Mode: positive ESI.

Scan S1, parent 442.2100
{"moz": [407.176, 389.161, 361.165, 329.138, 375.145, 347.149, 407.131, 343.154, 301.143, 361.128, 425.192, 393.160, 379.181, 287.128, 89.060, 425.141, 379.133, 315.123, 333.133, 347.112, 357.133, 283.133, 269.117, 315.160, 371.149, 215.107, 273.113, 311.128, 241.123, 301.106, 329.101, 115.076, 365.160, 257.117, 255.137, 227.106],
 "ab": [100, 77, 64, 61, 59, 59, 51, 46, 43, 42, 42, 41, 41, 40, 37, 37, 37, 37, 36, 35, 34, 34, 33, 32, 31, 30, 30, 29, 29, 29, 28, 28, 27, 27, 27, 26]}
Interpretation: Small ions: 115.076 C6H11O2+, 89.060 C4H9O2+. Commonly read as 89.060 (polyethylene glycol unit), though other structures fit. RT = 5.7 min

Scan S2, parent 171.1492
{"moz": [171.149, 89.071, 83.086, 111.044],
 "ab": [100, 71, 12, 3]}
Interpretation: Ion C9H19N2O+, likely [M+H]+ of C9H18N2O; structure open. (p = 0.90). RT = 5.8 min.
Annotated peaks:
- m/z 171.149 C9H19N2O+ precursor
- m/z 89.071 C3H9N2O+ (C6H10 lost)
- m/z 83.086 C6H11+ (C3H8N2O lost)
Possible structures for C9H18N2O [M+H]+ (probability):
- 3-Cyclohexyl-1,1-dimethylurea, CN(C)C(=O)NC1CCCCC1, p=0.15
- 1-Cyclohexyl-3-ethylurea, CCNC(=O)NC1CCCCC1, p=0.05
- other, p=0.80

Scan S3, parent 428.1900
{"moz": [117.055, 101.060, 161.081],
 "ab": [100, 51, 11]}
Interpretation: Ion C20H30NO9+, likely [M+NH4]+ of C20H26O9; structure open. This scan alone may not settle the call. (p = 0.78). RT = 5.9 min.
Annotated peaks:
- m/z 161.081 C7H13O4+
- m/z 117.055 C5H9O3+
- m/z 101.060 C5H9O2+

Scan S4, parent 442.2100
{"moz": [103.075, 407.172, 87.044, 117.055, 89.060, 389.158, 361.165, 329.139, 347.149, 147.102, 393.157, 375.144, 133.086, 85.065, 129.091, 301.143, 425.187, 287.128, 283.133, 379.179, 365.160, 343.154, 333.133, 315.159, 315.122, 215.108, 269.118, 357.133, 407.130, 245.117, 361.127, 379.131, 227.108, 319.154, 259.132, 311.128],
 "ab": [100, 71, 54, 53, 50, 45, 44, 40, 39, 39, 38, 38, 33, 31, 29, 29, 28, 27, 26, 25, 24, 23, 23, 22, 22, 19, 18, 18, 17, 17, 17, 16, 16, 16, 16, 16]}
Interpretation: Mass differences fit H2O + NH3 to 407.172. Small ions: 147.102 C7H15O3+, 133.086 C6H13O3+, 129.091 C7H13O2+, 117.055 C5H9O3+, 103.075 C5H11O2+, 89.060 C4H9O2+, 87.044 C4H7O2+, 85.065 C5H9O+. Commonly read as 133.086 (polyethylene glycol unit), 89.060 (polyethylene glycol unit), though other structures fit. RT = 6.1 min

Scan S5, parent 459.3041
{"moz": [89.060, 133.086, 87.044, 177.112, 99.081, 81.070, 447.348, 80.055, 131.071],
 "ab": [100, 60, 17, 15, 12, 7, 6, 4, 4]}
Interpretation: Small ions: 133.086 C6H13O3+, 99.081 C6H11O+, 89.060 C4H9O2+, 87.044 C4H7O2+, 81.070 C6H9+. Commonly read as 133.086 (polyethylene glycol unit), 89.060 (polyethylene glycol unit), though other structures fit. RT = 6.1 min

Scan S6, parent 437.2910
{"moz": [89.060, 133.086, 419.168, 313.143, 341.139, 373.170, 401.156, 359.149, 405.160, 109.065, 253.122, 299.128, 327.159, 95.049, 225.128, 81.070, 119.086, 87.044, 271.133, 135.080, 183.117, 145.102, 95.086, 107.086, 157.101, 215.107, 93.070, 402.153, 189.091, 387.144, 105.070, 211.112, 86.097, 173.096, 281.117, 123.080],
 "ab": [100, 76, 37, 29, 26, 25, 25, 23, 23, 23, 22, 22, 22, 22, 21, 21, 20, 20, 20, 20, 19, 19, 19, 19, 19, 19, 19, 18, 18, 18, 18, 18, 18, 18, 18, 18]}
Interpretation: Small ions: 157.101 C12H13+, 145.102 C11H13+, 135.080 C9H11O+, 133.086 C6H13O3+, 123.080 C8H11O+, 119.086 C9H11+, 109.065 C7H9O+, 107.086 C8H11+, 105.070 C8H9+, 95.086 C7H11+, 95.049 C6H7O+, 93.070 C7H9+, 89.060 C4H9O2+, 87.044 C4H7O2+, 86.097 C5H12N+, 81.070 C6H9+. Commonly read as 133.086 (polyethylene glycol unit), 89.060 (polyethylene glycol unit), 86.097 (leucine or isoleucine immonium), though other structures fit. RT = 6.1 min

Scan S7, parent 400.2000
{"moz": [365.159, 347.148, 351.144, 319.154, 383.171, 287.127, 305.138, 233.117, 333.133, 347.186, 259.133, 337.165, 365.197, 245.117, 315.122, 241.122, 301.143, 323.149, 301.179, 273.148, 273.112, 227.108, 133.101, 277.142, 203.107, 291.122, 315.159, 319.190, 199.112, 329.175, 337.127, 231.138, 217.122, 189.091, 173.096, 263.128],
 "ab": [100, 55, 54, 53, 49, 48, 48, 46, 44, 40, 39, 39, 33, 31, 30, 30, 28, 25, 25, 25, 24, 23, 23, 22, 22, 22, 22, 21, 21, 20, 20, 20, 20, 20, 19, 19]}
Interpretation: Small ions: 133.101 C10H13+. RT = 6.1 min

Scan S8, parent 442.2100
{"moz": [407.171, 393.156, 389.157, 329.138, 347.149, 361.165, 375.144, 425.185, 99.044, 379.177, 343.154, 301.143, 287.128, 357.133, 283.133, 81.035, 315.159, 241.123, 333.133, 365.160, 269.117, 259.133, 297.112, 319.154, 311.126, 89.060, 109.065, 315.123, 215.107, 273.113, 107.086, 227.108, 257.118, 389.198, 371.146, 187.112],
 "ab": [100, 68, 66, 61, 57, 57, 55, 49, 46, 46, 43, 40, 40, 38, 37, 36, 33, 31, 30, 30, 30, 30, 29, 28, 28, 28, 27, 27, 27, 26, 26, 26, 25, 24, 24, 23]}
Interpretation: Mass differences fit NH3 to 425.185. Small ions: 109.065 C7H9O+, 107.086 C8H11+, 99.044 C5H7O2+, 89.060 C4H9O2+. Commonly read as 89.060 (polyethylene glycol unit), though other structures fit. RT = 6.2 min

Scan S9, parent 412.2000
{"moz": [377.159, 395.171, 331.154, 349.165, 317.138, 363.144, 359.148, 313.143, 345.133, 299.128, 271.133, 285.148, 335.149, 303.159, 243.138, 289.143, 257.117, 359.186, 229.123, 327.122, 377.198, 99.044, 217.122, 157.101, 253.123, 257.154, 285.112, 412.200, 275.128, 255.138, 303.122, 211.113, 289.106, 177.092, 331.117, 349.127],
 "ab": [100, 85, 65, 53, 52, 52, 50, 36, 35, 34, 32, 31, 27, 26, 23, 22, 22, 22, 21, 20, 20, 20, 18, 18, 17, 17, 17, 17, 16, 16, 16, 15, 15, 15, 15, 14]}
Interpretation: Small ions: 157.101 C12H13+, 99.044 C5H7O2+. RT = 6.2 min

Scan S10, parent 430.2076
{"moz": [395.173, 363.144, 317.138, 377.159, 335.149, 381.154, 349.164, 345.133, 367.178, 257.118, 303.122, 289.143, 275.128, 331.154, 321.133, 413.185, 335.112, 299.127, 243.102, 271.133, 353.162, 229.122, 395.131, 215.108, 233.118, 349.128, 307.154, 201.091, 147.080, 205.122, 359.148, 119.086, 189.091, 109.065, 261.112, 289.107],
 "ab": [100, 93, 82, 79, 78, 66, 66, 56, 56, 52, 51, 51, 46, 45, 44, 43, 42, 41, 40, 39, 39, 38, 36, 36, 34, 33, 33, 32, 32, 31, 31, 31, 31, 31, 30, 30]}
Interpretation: Ion C20H32NO9+, likely [M+NH4]+ of C20H28O9; structure open. (p = 0.97). RT = 6.3 min.
Annotated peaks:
- m/z 381.154 C19H25O8+ (CH7NO lost)
- m/z 377.159 C20H25O7+ (2 H2O + NH3 lost)
- m/z 363.144 C19H23O7+ (CH9NO2 lost)
- m/z 359.148 C20H23O6+ (H9NO3 lost)
- m/z 349.164 C19H25O6+ (CH7NO3 lost)
- m/z 349.128 C18H21O7+ (C2H11NO2 lost)
- m/z 345.133 C19H21O6+ (CH11NO3 lost)
- m/z 335.149 C18H23O6+ (C2H9NO3 lost)
- m/z 335.112 C17H19O7+ (C3H13NO2 lost)
- m/z 331.154 C19H23O5+ (CH9NO4 lost)
- m/z 321.133 C17H21O6+
- m/z 317.138 C18H21O5+
- m/z 307.154 C17H23O5+
- m/z 303.122 C17H19O5+
- m/z 299.127 C18H19O4+
- m/z 289.143 C17H21O4+
- m/z 271.133 C17H19O3+
- m/z 233.118 C14H17O3+
- m/z 229.122 C15H17O2+
- m/z 215.108 C14H15O2+
- m/z 205.122 C13H17O2+
- m/z 201.091 C13H13O2+
- m/z 189.091 C12H13O2+
- m/z 147.080 C10H11O+
- m/z 119.086 C9H11+
- m/z 109.065 C7H9O+

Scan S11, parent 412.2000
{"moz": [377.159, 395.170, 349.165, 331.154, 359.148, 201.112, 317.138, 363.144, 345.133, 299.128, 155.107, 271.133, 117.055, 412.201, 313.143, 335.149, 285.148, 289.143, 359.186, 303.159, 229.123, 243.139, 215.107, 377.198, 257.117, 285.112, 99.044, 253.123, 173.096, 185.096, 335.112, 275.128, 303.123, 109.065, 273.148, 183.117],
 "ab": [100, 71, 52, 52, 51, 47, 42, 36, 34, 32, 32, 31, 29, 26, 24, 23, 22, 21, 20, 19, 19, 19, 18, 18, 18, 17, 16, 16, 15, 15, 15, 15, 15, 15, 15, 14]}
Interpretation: Small ions: 155.107 C9H15O2+, 117.055 C5H9O3+, 109.065 C7H9O+, 99.044 C5H7O2+. RT = 6.3 min

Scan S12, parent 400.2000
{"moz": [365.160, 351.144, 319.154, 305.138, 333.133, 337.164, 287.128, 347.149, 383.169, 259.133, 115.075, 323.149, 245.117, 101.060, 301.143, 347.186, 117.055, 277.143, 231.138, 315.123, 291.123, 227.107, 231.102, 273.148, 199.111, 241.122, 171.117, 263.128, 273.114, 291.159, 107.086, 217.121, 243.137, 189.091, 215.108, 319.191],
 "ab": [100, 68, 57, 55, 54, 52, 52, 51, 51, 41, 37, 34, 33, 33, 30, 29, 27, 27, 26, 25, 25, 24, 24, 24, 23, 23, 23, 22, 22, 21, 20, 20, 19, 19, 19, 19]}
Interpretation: Small ions: 171.117 C13H15+, 117.055 C5H9O3+, 115.075 C6H11O2+, 107.086 C8H11+, 101.060 C5H9O2+. RT = 6.4 min

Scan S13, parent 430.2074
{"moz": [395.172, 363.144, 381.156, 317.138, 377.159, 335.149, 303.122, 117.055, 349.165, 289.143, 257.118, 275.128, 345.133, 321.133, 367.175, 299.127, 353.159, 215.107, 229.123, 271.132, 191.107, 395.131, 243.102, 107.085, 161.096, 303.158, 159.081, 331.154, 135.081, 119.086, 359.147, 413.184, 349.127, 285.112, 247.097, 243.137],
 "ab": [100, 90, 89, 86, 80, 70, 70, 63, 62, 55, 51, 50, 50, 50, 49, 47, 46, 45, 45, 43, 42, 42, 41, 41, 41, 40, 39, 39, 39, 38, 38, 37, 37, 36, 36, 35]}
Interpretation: Ion C20H32NO9+, likely [M+NH4]+ of C20H28O9; structure open. (p = 0.97). RT = 6.4 min.
Annotated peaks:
- m/z 381.156 C19H25O8+ (CH7NO lost)
- m/z 377.159 C20H25O7+ (2 H2O + NH3 lost)
- m/z 367.175 C19H27O7+ (CH5NO2 lost)
- m/z 363.144 C19H23O7+ (CH9NO2 lost)
- m/z 353.159 C18H25O7+ (C2H7NO2 lost)
- m/z 349.165 C19H25O6+ (CH7NO3 lost)
- m/z 345.133 C19H21O6+ (CH11NO3 lost)
- m/z 335.149 C18H23O6+ (C2H9NO3 lost)
- m/z 331.154 C19H23O5+ (CH9NO4 lost)
- m/z 321.133 C17H21O6+
- m/z 317.138 C18H21O5+
- m/z 303.158 C18H23O4+
- m/z 303.122 C17H19O5+
- m/z 299.127 C18H19O4+
- m/z 289.143 C17H21O4+
- m/z 285.112 C17H17O4+
- m/z 271.132 C17H19O3+
- m/z 229.123 C15H17O2+
- m/z 215.107 C14H15O2+
- m/z 191.107 C12H15O2+
- m/z 161.096 C11H13O+
- m/z 159.081 C11H11O+
- m/z 135.081 C9H11O+
- m/z 119.086 C9H11+
- m/z 117.055 C5H9O3+
- m/z 107.085 C8H11+

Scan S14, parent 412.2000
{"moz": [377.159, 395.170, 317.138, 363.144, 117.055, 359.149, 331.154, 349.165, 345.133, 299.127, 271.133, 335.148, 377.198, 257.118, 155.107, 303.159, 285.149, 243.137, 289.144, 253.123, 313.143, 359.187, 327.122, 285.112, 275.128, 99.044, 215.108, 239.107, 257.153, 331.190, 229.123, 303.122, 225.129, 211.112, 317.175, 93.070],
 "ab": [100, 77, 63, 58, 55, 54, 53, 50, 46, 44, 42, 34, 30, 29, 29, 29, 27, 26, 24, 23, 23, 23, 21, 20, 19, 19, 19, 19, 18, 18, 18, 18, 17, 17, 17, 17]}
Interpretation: Small ions: 155.107 C9H15O2+, 117.055 C5H9O3+, 99.044 C5H7O2+, 93.070 C7H9+. RT = 6.4 min

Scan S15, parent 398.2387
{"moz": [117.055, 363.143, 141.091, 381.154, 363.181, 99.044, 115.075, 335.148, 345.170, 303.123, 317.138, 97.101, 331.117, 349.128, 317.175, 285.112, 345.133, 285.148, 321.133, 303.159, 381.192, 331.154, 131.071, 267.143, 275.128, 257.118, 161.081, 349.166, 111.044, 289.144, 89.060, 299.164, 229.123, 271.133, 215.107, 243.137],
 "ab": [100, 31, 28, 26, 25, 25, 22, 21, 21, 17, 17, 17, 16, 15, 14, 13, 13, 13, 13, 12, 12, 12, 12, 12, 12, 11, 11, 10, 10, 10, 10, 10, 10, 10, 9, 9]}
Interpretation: Ion C17H36NO9+, likely [M+NH4]+ of C17H32O9; structure open. Much of the strong signal is not assigned to this ion. RT = 6.4 min

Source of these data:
Source given for the study: environmental samples
MS platform: Q Exactive
Setting: coral reef, Moorea
Extract: solid-phase extraction (PPL)
Material: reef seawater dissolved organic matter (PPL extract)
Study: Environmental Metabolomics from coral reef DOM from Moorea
